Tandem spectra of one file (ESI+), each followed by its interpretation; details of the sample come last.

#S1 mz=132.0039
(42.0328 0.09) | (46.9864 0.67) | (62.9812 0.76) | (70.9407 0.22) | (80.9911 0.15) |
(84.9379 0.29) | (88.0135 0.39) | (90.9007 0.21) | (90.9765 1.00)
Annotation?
Likely inorganic or metal-containing ion. It comes off at 0.5 min.

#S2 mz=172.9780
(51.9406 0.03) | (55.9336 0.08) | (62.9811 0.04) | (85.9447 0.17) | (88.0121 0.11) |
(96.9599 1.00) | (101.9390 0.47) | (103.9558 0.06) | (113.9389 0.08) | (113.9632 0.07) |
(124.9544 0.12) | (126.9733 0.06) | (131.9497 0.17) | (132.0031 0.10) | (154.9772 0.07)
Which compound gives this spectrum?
Likely inorganic or metal-containing ion. It comes off at 0.5 min.

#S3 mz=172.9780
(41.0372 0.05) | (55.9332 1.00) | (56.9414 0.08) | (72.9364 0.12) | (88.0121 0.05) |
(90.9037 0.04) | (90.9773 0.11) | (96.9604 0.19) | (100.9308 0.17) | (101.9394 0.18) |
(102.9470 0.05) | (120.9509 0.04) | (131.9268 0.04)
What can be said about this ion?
Likely inorganic or metal-containing ion. It comes off at 0.5 min.

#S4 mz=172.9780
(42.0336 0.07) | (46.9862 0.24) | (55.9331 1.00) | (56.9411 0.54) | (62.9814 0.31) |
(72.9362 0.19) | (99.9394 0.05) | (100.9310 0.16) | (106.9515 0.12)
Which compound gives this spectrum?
Likely inorganic or metal-containing ion. It comes off at 0.5 min.

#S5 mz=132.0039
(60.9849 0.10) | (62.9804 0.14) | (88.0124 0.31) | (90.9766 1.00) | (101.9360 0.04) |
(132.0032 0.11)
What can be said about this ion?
Likely inorganic or metal-containing ion. A better scan would help confirm this. It comes off at 0.6 min.

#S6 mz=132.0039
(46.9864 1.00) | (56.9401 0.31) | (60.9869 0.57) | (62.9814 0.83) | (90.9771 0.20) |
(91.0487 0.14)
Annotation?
Likely inorganic or metal-containing ion. It comes off at 0.6 min.

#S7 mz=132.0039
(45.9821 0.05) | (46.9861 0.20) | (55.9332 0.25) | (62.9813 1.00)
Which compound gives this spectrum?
Likely inorganic or metal-containing ion. It comes off at 0.6 min.

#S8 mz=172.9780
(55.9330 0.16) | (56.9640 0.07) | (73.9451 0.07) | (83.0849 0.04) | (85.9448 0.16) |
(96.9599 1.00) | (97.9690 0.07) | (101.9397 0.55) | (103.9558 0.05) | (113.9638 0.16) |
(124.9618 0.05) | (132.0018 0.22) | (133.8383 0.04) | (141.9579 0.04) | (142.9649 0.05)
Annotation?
Likely inorganic or metal-containing ion. It comes off at 0.6 min.

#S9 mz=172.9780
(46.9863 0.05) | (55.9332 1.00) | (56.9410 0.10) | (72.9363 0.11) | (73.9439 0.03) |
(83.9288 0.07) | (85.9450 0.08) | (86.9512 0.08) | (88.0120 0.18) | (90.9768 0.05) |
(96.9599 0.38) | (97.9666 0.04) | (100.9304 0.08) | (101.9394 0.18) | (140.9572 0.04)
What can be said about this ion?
Likely inorganic or metal-containing ion. It comes off at 0.6 min.

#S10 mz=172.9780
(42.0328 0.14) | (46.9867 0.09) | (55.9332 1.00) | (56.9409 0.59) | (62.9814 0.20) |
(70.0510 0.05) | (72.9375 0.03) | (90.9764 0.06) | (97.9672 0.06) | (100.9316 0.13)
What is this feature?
Likely inorganic or metal-containing ion. It comes off at 0.6 min.

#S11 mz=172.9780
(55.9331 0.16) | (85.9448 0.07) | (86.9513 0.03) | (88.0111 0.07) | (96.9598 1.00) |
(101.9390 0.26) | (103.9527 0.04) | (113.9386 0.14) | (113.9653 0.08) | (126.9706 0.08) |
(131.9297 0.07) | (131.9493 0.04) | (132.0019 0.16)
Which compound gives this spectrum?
Likely inorganic or metal-containing ion. It comes off at 0.6 min.

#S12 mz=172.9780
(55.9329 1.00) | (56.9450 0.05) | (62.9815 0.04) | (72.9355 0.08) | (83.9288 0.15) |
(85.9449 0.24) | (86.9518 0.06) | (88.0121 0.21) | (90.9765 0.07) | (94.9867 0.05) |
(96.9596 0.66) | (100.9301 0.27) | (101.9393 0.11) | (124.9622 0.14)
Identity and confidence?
Likely inorganic or metal-containing ion. It comes off at 0.6 min.

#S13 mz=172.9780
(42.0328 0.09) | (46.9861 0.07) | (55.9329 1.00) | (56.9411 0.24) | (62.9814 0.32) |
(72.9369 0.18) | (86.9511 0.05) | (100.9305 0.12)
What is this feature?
Likely inorganic or metal-containing ion. It comes off at 0.6 min.

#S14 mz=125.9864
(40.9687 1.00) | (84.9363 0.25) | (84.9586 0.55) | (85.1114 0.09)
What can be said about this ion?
Likely inorganic or metal-containing ion. A better scan would help confirm this. It comes off at 0.6 min.

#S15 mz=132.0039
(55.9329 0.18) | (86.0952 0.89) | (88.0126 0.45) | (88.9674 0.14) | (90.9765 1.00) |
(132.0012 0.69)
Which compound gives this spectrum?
Likely inorganic or metal-containing ion. A better scan would help confirm this. It comes off at 0.6 min.

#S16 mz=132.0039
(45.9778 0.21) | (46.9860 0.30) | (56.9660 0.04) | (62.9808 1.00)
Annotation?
Likely inorganic or metal-containing ion. It comes off at 0.6 min.

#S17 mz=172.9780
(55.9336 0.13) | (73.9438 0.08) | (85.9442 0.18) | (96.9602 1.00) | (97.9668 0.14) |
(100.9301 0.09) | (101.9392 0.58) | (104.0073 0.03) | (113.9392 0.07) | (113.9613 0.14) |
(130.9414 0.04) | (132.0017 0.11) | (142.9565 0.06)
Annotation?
Likely inorganic or metal-containing ion. It comes off at 0.6 min.

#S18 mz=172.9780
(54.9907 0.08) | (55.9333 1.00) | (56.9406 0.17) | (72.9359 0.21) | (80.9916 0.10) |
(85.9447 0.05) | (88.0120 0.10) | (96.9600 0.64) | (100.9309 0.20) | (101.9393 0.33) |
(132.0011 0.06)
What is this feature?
Likely inorganic or metal-containing ion. It comes off at 0.6 min.

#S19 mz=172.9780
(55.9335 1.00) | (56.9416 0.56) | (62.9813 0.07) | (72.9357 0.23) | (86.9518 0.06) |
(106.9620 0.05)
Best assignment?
Likely inorganic or metal-containing ion. It comes off at 0.6 min.

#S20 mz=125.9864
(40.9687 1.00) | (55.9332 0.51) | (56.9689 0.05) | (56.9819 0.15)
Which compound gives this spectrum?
Likely inorganic or metal-containing ion. It comes off at 0.6 min.

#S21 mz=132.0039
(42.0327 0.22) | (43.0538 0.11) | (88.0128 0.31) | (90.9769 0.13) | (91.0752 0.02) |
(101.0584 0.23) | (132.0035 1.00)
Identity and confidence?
Likely inorganic or metal-containing ion. A better scan would help confirm this. It comes off at 0.7 min.

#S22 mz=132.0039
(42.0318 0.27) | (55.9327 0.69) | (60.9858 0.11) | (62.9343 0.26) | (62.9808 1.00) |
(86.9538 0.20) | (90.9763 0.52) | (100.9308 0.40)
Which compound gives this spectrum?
Likely inorganic or metal-containing ion. It comes off at 0.7 min.

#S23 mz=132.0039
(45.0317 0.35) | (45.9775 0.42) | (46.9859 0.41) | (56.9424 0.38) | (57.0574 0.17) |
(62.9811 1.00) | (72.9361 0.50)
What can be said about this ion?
Likely inorganic or metal-containing ion. It comes off at 0.7 min.

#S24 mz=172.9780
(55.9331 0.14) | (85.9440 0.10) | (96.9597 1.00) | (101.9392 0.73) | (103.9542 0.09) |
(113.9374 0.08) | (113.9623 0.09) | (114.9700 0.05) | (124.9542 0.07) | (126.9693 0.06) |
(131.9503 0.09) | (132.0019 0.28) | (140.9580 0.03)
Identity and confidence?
Likely inorganic or metal-containing ion. It comes off at 0.7 min.

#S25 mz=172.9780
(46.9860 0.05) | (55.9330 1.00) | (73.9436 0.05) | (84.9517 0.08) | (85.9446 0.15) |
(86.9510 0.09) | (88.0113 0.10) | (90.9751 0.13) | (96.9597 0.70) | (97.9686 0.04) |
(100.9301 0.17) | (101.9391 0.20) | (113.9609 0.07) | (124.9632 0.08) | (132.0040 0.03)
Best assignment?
Likely inorganic or metal-containing ion. It comes off at 0.7 min.

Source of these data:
Species: Aspergillus christenseniae
Mass spectrometer: 6545 Q-TOF LC/MS
Strain: IBT 22043
Setting: agar plate screening
Medium: malt extract autolysate agar
Project: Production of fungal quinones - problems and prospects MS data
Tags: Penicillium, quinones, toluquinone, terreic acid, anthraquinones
